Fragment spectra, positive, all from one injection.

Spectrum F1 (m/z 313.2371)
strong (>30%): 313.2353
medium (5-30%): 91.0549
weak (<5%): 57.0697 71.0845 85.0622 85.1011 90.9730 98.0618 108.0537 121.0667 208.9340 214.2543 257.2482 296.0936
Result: No confident formula. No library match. Retention 16.5 min.

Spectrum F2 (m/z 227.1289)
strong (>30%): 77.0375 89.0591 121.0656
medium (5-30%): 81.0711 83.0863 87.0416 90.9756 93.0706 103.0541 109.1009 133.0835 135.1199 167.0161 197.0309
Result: C12H19O4+; most likely C12H18O4 as [M+H]+. No structure assigned. Retention 16.5 min.
Ranked candidates for C12H18O4 [M+H]+: 2-[2-(2-phenoxyethoxy)ethoxy]ethanol, OCCOCCOCCOc1ccccc1, p=10%; CCCC(=O)OC12C=CC(O)CC1OCC2, p=3%; none of these, p=87%
Fragment ions: 81.0711 C6H9+ (loss of C6H10O4); 83.0863 C6H11+ (loss of C6H8O4); 89.0591 C4H9O2+ (loss of C8H10O2); 93.0706 C7H9+ (loss of C5H10O4); 103.0541 C8H7+ (loss of C4H12O4); 109.1009 C8H13+ (loss of C4H6O4); 121.0656 C8H9O+ (loss of C4H10O3)

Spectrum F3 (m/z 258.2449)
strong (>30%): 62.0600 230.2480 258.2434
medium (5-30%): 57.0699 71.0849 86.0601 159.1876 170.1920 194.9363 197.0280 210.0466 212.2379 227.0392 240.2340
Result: C15H32NO2+; most likely C15H31NO2 as [M+H]+. No structure assigned. Retention 16.5 min.
Ranked candidates for C15H31NO2 [M+H]+: CCCCCCCCCCCCN(C=O)CCO (in silico), p=20%; none of these, p=80%
Fragment ions: 57.0699 C4H9+; 62.0600 C2H8NO+ (loss of C13H24O); 71.0849 C5H11+ (loss of C10H21NO2); 86.0601 C4H8NO+ (loss of C11H24O); 212.2379 C14H30N+ (loss of CH2O2); 230.2480 C14H32NO+ (loss of CO); 240.2340 C15H30NO+ (loss of H2O); 258.2434 precursor

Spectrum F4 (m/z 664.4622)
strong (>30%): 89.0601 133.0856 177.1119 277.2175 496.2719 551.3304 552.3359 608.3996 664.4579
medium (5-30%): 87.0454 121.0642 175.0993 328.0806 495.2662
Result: Precursor loses C4H8 to 608.3996. No confident formula. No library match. Retention 16.6 min.

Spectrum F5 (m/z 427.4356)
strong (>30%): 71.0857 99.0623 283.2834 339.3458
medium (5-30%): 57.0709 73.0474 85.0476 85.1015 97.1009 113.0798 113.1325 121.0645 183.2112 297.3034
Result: No confident formula. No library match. Retention 16.7 min.

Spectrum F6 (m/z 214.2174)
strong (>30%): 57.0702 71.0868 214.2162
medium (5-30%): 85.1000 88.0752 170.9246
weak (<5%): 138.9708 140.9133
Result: Best ion formula, uncertain: C13H28NO+. This spectrum alone may not be enough to confirm it. Retention 16.8 min.

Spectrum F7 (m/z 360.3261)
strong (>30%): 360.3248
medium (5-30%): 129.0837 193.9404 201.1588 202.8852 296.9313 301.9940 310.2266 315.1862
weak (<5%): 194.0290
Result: Best ion formula, uncertain: C22H43NNaO+. Another ion of the same compound would help confirm this. Retention 16.9 min.

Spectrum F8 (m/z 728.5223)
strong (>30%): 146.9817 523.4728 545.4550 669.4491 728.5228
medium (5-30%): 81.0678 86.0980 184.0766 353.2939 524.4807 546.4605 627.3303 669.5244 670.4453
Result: C38H76NNaO8P+; most likely C38H76NO8P as [M+Na]+. No structure assigned. Class: Glycerophospholipids. Retention 17.0 min.
Fragment ions: 146.9817 C2H5NaO4P+; 184.0766 C12H10NO+; 669.4491 C35H67NaO8P+ (loss of C3H9N); 669.5244 C37H75NaO6P+ (loss of CHNO2); 670.4453 C34H66NNaO8P+ (loss of C4H10); 728.5228 precursor

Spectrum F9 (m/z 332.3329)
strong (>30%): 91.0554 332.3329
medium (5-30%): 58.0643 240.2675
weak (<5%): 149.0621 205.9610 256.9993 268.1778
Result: [M]+ of C23H42N; a weak lead is Benzyl-dimethyl-tetradecylammonium, CCCCCCCCCCCCCC[N+](C)(C)Cc1ccccc1 or something close to it. Class: Benzene and substituted derivatives. A better scan would help confirm this. Retention 17.1 min.
Ranked candidates for C23H42N [M]+: Benzyl-dimethyl-tetradecylammonium, CCCCCCCCCCCCCC[N+](C)(C)Cc1ccccc1, p=52%; none of these, p=48%
Fragment ions: 58.0643 C3H8N+; 91.0554 C7H7+; 332.3329 precursor

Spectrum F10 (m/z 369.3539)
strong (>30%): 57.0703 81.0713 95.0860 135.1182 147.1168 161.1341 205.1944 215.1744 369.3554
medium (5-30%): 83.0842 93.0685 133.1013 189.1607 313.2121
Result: No confident formula. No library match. Retention 17.2 min.

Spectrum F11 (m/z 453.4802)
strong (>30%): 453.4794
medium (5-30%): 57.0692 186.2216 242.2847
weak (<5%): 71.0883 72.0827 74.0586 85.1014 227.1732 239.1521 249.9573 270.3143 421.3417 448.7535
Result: Best ion formula, uncertain: C29H61N2O+. Retention 17.2 min.
Ranked candidates for C29H60N2O [M+H]+: 1-dodecyl-3-hexadecylurea, CCCCCCCCCCCCCCCCNC(=O)NCCCCCCCCCCCC, p=24%; octacosylurea, CCCCCCCCCCCCCCCCCCCCCCCCCCCCNC(N)=O, p=13%; 3-dodecyl-1,1-dioctylurea, CCCCCCCCCCCCNC(=O)N(CCCCCCCC)CCCCCCCC, p=5%; none of these, p=58%
Fragment ions: 57.0692 C4H9+; 85.1014 C6H13+; 186.2216 C12H28N+; 242.2847 C16H36N+; 453.4794 precursor

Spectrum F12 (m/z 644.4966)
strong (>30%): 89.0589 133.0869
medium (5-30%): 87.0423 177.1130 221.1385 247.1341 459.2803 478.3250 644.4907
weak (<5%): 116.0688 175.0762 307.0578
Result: C32H70NO11+; most likely C32H66O11 as [M+NH4]+. No structure assigned. Retention 17.3 min.
Ranked candidates for C32H66O11 [M+NH4]+: CCCCCCCCCCCCOCCOCCOCCOCCOCCOCCOCCOCCOCCOCCO, p=37%; CC(C)CC(C)CC(CC(C)C)OCCOCCOCCOCCOCCOCCOCCOCCOCCOCCO, p=6%; CCCCCCCCCCC(C)OCCOCCOCCOCCOCCOCCOCCOCCOCCOCCO (in silico), p=4%; none of these, p=53%
Fragment ions: 133.0869 C6H13O3+; 175.0762 C11H11O2+; 177.1130 C8H17O4+; 221.1385 C10H21O5+; 247.1341 C15H19O3+; 459.2803 C20H43O11+ (loss of C12H27N); 644.4907 precursor

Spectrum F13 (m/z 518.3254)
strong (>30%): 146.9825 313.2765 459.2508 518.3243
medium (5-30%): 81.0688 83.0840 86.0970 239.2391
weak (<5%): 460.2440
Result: A weak lead: LPC 16:0, C24H50NO7P, [M+Na]+. Retention 17.4 min.
Fragment ions: 86.0970 C5H12N+; 146.9825 C2H5NaO4P+; 459.2508 C21H41NaO7P+ (loss of C3H9N); 460.2440 C20H40NNaO7P+ (loss of C4H10); 518.3243 precursor

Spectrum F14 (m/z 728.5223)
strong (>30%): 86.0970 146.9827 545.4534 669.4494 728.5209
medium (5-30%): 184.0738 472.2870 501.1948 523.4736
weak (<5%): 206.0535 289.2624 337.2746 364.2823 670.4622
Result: C38H76NNaO8P+; most likely C38H76NO8P as [M+Na]+. No structure assigned. Retention 17.5 min.
Fragment ions: 86.0970 C5H12N+; 146.9827 C2H5NaO4P+; 337.2746 C21H37O3+; 364.2823 C20H39NNaO3+; 545.4534 C33H62NaO4+ (loss of C5H14NO4P); 669.4494 C35H67NaO8P+ (loss of C3H9N); 728.5209 precursor

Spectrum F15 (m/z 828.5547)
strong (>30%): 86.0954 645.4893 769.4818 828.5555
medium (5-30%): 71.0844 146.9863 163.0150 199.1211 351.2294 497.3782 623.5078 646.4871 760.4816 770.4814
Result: C46H80NNaO8P+; most likely C46H80NO8P as [M+Na]+. No structure assigned. Class: Glycerophospholipids. Retention 17.5 min.
Fragment ions: 769.4818 C43H71NaO8P+ (loss of C3H9N); 828.5555 precursor

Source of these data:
Organism or sample type: Mus musculus
MS platform: 6545 Q-TOF LC/MS
Treatment: ARDS, LPS
Material: bronchoalveolar lavage fluid
Extract: chloroform-methanol-water (1:3:1)
Health: ARDS
Latitude and longitude as deposited: 40.00 N, 83.02 W
Title: Untargeted metabolomics of mice BALF (treatment of ARDS with EVs) (POS mode 1E4 1E3)
